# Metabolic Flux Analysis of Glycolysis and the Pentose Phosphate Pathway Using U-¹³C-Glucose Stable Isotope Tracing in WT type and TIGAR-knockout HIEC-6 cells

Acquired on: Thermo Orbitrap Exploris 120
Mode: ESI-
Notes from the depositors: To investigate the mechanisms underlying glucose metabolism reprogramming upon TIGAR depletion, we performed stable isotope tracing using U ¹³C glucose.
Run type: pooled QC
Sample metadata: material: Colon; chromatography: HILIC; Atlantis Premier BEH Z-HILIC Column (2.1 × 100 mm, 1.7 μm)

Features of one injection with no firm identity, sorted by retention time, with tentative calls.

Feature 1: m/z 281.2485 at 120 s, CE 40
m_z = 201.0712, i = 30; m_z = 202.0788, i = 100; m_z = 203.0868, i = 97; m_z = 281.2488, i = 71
The ion is C18H33O2-. Much of the strong signal is not assigned to this ion.

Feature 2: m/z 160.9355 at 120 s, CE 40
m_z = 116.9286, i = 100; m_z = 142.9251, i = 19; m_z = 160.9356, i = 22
Reads as inorganic or metal-containing ion. (p = 0.80)

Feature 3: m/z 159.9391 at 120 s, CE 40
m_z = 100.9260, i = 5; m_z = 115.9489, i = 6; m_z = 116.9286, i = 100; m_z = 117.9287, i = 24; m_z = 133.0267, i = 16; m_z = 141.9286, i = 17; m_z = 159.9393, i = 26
Reads as inorganic or metal-containing ion. (p = 0.80)

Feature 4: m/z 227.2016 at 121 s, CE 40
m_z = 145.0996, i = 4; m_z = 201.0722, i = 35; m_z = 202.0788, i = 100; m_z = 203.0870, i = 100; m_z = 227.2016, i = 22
The ion is C14H27O2-. Much of the strong signal is not assigned to this ion.

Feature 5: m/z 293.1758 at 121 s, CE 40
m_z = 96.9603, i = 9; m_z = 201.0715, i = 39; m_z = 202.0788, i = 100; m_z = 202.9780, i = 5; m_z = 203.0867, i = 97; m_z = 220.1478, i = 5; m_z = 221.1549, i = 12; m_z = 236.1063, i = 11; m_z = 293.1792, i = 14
Best ion formula, uncertain: C17H25O4-. Much of the strong signal is not assigned to this ion.

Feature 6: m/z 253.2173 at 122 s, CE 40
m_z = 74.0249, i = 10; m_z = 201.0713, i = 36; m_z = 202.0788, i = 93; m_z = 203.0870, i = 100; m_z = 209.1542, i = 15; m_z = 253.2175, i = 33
C16H29O2-; most likely C16H30O2 as [M-H]-. No structure assigned. Much of the strong signal is not assigned to this ion. The spectrum may be mixed.

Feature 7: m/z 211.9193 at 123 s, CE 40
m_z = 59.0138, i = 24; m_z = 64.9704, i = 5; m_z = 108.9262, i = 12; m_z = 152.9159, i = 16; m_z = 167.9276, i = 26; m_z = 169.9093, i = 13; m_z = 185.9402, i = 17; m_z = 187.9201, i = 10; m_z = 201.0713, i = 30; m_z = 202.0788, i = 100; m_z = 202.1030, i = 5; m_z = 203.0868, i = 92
Reads as inorganic or metal-containing ion. (p = 0.80) The spectrum may be mixed.

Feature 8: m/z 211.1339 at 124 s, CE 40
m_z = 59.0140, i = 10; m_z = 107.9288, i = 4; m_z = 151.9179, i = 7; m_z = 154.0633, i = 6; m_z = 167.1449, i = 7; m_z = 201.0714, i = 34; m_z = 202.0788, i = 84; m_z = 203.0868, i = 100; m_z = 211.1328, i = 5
C12H19O3-; most likely C12H20O3 as [M-H]-. No structure assigned. Much of the strong signal is not assigned to this ion. The spectrum may be mixed.

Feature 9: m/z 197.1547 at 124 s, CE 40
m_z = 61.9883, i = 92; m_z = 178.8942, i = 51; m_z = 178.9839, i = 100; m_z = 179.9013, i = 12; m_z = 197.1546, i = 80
Best ion formula, uncertain: C12H21O2-. Much of the strong signal is not assigned to this ion. The spectrum may be mixed.

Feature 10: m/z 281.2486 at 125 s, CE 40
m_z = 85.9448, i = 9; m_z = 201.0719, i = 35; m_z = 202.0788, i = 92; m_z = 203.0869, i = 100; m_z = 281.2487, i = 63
The ion is C18H33O2-. Much of the strong signal is not assigned to this ion.

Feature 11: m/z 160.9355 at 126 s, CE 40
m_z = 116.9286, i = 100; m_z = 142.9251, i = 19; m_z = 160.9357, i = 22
Reads as inorganic or metal-containing ion. (p = 0.80)

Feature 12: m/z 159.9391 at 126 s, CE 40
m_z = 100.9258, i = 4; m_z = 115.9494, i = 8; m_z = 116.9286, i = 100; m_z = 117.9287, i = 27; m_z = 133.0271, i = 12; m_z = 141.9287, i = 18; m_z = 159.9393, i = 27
Reads as inorganic or metal-containing ion. (p = 0.80)

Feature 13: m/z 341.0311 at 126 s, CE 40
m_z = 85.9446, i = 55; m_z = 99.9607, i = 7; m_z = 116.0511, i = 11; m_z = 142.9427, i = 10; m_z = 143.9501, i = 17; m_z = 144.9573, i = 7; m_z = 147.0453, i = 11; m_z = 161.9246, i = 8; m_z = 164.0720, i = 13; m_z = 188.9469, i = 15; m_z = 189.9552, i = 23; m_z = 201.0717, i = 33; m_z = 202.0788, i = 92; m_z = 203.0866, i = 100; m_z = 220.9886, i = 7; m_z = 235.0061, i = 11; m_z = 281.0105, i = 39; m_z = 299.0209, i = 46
Neutral losses: C2H2O to 299.0209, C2H4O2 to 281.0105. Formula: undetermined. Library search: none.

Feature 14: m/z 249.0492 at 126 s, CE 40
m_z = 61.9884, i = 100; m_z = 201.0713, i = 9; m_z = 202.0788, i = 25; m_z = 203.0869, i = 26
Formula candidates: C4H14N2O8P- (37% of fragment height). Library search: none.

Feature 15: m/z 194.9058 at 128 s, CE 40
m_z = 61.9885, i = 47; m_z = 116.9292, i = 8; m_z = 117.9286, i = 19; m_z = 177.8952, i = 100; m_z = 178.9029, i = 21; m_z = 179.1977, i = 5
Reads as inorganic or metal-containing ion. (p = 0.80)

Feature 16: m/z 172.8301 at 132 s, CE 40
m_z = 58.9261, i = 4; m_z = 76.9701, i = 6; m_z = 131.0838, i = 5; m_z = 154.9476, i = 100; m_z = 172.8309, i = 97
Reads as inorganic or metal-containing ion. (p = 0.65)

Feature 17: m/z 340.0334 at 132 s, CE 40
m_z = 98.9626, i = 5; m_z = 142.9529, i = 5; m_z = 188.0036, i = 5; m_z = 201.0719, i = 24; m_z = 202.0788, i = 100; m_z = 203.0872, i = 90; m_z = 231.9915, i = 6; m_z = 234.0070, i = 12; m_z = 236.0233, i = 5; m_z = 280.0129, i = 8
Formula candidates: C18H15BrNO- (38% of fragment height). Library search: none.

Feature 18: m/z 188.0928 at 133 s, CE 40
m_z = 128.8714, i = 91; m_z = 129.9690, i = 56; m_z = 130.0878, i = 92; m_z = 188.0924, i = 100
C8H14NO4-; most likely C8H15NO4 as [M-H]-. No structure assigned.

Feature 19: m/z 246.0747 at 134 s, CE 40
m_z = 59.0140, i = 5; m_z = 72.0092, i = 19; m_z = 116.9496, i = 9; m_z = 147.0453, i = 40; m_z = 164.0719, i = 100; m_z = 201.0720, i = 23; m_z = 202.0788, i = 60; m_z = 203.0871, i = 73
Formula: undetermined. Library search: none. The spectrum may be mixed.

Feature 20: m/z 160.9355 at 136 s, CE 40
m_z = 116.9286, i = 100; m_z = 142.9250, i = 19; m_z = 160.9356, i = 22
Reads as inorganic or metal-containing ion. (p = 0.80)

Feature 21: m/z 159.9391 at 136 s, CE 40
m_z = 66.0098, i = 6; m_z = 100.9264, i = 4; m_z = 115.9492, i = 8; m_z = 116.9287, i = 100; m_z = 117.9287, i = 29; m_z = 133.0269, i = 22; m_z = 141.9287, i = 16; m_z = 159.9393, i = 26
Reads as inorganic or metal-containing ion. (p = 0.80)

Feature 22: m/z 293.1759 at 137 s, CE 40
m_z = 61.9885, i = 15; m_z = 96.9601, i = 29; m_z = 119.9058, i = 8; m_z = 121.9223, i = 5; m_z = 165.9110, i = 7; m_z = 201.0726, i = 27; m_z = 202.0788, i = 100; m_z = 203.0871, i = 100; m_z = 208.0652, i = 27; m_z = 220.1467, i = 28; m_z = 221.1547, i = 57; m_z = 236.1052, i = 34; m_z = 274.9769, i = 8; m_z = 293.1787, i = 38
Best ion formula, uncertain: C17H25O4-. Much of the strong signal is not assigned to this ion.

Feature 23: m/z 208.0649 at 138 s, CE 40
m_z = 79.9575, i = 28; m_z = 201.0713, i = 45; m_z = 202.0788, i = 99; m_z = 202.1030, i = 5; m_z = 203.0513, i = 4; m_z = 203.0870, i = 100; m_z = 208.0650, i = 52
The ion is C7H14NO4S-. Much of the strong signal is not assigned to this ion.

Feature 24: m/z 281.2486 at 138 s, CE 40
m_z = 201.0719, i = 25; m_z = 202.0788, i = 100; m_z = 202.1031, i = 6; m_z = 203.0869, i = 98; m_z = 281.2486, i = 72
The ion is C18H33O2-. Much of the strong signal is not assigned to this ion.

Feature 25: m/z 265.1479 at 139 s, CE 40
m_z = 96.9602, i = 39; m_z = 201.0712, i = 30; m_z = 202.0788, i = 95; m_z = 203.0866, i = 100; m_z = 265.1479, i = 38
The ion is C12H25O4S-. Much of the strong signal is not assigned to this ion. The spectrum may be mixed.
